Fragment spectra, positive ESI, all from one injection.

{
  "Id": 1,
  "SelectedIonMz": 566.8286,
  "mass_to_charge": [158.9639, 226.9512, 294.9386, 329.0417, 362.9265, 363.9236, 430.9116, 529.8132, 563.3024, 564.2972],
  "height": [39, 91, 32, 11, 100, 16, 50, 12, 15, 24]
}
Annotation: Reads as inorganic or metal-containing ion. A better scan would help confirm this. Confidence 0.70. Eluted at 10.5 min.

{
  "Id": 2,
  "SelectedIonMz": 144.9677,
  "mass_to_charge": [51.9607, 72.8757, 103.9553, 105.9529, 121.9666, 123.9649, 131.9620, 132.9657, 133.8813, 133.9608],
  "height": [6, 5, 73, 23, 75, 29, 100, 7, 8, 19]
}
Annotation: Reads as inorganic or metal-containing ion. Confidence 0.80. Eluted at 10.7 min.

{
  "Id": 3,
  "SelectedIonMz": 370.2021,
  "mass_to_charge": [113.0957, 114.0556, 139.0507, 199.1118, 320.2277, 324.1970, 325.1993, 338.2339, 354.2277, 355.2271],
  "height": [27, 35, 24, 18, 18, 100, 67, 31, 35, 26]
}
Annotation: Ion formula probably C22H28NO4+. Eluted at 3.2 min.

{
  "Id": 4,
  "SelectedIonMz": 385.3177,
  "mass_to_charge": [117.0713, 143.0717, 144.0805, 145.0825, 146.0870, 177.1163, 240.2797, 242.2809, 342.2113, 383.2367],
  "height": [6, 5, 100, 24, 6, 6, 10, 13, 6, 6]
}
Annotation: [M+H]+ of C25H40N2O; probably tryptamine-C15:0, CCCCCCCCCCCCCCC(=O)NCCc1c[nH]c2ccccc12 or a near isomer. Class: Indoles and derivatives. Confidence 0.74. Eluted at 11.1 min.
Structure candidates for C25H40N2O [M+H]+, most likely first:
tryptamine-C15:0, CCCCCCCCCCCCCCC(=O)NCCc1c[nH]c2ccccc12: 0.34
not listed: 0.66
Peak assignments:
144.0805: C10H10N+
117.0713: C9H9+

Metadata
Source: Cyanobacteria
Acquired on: maXis
Preparation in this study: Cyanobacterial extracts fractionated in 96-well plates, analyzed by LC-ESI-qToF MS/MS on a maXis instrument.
Method: LC-ESI-qToF MS/MS, maXis
Study: Cyanobacteria
